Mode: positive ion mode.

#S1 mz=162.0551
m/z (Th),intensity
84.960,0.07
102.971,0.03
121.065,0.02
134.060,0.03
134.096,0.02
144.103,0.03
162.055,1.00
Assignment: Neutral losses: CO to 134.060. Ion formula probably C9H8NO2+. This scan alone may not settle the call. Retention 3.0 min.

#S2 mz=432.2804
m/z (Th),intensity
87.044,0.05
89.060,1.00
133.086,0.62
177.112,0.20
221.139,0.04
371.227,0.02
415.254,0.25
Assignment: Neutral losses: NH3 to 415.254. [M+NH4]+ of C18H38O10, probably Nonaethylene glycol, OCCOCCOCCOCCOCCOCCOCCOCCOCCO. Retention 3.3 min.
Chance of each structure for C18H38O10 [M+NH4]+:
Nonaethylene glycol, OCCOCCOCCOCCOCCOCCOCCOCCOCCO (0.88)
none of these (0.12)

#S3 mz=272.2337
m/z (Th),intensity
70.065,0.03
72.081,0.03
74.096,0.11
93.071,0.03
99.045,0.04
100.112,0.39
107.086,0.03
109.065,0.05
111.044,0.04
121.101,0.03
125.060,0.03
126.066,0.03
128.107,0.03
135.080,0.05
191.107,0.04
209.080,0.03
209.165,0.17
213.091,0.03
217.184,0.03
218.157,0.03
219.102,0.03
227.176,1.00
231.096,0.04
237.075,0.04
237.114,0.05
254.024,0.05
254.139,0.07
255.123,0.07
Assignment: Neutral losses: C2H7N to 227.176. Ion formula probably C14H30N3O2+. The call may need more than this one scan. Retention 3.0 min.

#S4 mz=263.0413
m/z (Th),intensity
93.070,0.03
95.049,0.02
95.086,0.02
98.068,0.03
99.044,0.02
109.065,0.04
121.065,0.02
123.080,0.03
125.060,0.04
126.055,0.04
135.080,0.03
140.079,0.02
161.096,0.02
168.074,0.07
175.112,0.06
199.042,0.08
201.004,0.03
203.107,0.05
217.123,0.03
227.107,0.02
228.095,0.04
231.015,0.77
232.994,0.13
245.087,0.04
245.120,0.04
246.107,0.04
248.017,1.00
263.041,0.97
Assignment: Neutral losses: CH4O to 231.015. C10H15O4S2+; most likely C10H14O4S2 as [M+H]+. No structure assigned. Retention 3.5 min.

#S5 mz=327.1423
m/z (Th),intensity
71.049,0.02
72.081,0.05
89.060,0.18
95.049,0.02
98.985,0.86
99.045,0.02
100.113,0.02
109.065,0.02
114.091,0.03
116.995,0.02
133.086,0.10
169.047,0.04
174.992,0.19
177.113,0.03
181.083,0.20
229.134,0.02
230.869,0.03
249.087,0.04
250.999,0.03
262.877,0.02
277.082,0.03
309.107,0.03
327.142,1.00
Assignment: Neutral losses: C6H10O4 to 181.083. C14H24NaO7+; most likely C14H24O7 as [M+Na]+. No structure assigned. Retention 2.9 min.

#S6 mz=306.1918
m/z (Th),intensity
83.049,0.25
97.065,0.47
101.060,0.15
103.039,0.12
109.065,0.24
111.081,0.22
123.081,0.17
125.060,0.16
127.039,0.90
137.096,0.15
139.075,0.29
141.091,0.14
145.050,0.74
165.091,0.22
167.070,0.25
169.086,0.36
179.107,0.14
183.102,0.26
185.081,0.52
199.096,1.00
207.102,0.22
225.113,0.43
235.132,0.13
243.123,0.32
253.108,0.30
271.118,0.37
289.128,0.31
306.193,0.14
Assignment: Ion formula probably C14H28NO6+. Retention 3.0 min.

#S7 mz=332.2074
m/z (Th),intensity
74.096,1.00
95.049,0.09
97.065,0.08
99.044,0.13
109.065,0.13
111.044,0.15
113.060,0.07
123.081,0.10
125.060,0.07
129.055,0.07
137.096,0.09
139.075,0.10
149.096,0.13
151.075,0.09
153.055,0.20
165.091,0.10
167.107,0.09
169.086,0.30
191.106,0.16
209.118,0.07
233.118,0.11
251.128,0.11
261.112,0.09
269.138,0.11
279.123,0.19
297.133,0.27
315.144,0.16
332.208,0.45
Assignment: Composition C16H30NO6+; not identified further. This scan alone may not settle the call. Retention 3.4 min.

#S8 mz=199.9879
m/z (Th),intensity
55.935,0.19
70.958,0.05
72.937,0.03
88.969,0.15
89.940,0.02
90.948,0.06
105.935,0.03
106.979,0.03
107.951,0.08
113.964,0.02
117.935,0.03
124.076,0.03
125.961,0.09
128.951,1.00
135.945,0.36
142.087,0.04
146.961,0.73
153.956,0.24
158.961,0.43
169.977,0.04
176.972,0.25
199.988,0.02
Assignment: Likely inorganic or metal-containing ion. Retention 3.3 min.

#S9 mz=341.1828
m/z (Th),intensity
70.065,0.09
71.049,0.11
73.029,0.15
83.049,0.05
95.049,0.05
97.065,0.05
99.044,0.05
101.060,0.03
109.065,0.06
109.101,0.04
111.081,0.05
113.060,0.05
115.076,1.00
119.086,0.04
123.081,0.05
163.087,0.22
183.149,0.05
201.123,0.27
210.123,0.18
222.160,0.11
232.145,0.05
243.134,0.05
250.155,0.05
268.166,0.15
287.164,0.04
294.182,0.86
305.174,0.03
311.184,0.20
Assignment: Fragments with one fitting formula: 115.076 C6H11O2+, 109.065 C7H9O+, 73.029 C3H5O2+, 71.049 C4H7O+, 70.065 C4H8N+. Ranked ion formulas (unconfirmed): C15H25N4O5+, score 0.43. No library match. Retention 3.4 min.

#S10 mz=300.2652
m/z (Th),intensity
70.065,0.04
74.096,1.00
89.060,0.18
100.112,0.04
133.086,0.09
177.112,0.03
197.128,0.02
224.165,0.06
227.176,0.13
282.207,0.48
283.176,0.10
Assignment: Fragments with one fitting formula: 89.060 C4H9O2+, 74.096 C4H12N+. Possible markers: 89.060 (polyethylene glycol unit). No confident formula. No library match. Retention 3.0 min.

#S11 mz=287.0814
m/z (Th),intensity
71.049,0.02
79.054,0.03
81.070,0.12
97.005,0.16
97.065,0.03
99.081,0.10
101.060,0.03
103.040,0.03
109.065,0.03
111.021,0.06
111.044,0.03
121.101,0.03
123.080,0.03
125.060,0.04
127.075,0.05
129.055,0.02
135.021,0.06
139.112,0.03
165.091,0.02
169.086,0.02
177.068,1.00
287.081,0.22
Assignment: [M+H]+ of C9H20O6P2, probably CCC1(COP(C)(=O)OC)COP(C)(=O)OC1. Retention 3.2 min.
Chance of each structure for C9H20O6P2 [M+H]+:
CCC1(COP(C)(=O)OC)COP(C)(=O)OC1 (0.75)
none of these (0.25)

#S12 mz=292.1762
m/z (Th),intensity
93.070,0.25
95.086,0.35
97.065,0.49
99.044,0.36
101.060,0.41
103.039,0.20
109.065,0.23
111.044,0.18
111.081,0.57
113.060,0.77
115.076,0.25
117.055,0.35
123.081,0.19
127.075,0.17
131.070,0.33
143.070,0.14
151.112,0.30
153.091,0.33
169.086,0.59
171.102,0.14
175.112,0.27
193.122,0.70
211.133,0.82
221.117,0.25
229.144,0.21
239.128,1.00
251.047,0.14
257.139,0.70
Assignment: Neutral losses: H2O + NH3 to 257.139. C13H26NO6+; most likely C13H22O6 as [M+NH4]+. No structure assigned. Retention 3.2 min.

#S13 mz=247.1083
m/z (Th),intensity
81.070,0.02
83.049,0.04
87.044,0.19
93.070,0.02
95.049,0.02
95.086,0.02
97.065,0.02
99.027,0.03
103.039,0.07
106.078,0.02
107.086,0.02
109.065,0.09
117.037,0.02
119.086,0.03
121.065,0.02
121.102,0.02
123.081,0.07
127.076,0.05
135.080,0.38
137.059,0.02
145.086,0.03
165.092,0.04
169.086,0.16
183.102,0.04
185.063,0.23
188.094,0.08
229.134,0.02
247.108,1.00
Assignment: Ion formula probably C13H15N2O3+. Retention 3.0 min.

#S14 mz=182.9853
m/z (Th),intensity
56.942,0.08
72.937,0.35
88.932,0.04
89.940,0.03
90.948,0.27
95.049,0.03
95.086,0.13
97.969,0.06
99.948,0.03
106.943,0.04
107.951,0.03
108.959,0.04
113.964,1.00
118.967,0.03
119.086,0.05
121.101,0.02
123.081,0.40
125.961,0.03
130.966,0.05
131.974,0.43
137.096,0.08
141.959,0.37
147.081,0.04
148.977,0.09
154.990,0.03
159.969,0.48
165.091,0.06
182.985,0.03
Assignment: Likely inorganic or metal-containing ion. Retention 3.0 min.

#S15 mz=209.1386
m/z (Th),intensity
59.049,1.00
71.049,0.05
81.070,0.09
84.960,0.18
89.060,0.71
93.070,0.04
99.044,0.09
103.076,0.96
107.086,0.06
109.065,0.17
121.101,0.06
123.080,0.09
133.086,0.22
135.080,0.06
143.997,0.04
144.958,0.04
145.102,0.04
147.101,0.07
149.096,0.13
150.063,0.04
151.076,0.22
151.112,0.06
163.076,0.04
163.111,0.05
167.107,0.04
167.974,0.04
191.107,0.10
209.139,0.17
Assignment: Tentatively COCCOCCOCCOCCO or a related isomer (C9H20O5, [M+H]+). Retention 2.9 min.
Chance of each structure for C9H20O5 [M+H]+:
COCCOCCOCCOCCO (0.42)
none of these (0.58)

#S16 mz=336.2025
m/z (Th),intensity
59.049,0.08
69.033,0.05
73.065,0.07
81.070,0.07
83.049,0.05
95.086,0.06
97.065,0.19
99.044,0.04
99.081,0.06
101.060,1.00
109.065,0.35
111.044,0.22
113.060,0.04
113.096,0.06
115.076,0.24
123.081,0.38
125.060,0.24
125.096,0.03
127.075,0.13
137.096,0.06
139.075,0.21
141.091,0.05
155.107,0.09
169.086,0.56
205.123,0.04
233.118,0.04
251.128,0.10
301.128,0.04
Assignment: C15H30NO7+; most likely C15H26O7 as [M+NH4]+. No structure assigned. Retention 3.3 min.

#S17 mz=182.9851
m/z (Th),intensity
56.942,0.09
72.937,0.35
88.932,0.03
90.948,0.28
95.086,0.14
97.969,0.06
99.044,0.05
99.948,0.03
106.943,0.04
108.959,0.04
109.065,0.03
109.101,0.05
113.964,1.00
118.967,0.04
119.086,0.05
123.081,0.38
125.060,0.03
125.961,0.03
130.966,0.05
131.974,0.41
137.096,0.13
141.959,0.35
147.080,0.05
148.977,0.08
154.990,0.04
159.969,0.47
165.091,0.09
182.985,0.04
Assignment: Likely inorganic or metal-containing ion. Retention 3.5 min.

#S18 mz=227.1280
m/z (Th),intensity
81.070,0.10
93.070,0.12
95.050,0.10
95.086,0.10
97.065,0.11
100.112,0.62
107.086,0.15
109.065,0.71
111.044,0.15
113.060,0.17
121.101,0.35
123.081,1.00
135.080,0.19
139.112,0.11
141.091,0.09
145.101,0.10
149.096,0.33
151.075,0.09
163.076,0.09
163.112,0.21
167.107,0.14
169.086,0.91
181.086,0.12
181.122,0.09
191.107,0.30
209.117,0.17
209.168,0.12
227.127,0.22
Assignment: Neutral losses: H2O to 209.117, 2 H2O to 191.107, C2H4O2 to 167.107, CH2O2 + H2O to 163.112. C12H19O4+; most likely C12H18O4 as [M+H]+. No structure assigned. Retention 3.5 min.

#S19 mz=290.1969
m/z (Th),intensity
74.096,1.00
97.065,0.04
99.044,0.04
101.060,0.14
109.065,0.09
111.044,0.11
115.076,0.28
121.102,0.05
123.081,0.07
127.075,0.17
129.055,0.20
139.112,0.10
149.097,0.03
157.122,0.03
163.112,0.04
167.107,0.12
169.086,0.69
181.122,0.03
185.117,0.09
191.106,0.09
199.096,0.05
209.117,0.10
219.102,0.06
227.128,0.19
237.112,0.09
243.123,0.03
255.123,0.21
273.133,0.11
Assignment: Ion formula probably C14H28NO5+. Retention 3.3 min.

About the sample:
Source given for the study: Cyanobacteria
Instrument: Q Exactive
Study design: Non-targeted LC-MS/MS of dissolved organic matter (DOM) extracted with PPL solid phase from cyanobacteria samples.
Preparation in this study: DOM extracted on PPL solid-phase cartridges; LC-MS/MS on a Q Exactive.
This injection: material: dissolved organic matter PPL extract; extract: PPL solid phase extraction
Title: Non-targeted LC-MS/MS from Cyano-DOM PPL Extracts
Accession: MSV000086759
